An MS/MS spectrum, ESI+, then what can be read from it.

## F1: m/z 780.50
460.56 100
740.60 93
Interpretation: Tentative composition C44H72NNaO7P+. Another ion of the same compound would help confirm this. RT 5.3 min.

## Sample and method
Source: Allium sativum
Acquired on: Xevo G2-S QTof
Study design: Ethanolic extracts of garlic bulbs from several Philippine locations and imported garlic were profiled by LC-MS/MS to compare flavor-related metabolites such as gamma-glutamyl dipeptides, oligosaccharides and lipids. The design compares garlic by origin and cultivar.
Extract: ethanol (100%)
Setting: Batanes, authenticated native cultivar
Latitude and longitude as deposited: 32.88 N, 117.23 W
Material: garlic cloves
Project: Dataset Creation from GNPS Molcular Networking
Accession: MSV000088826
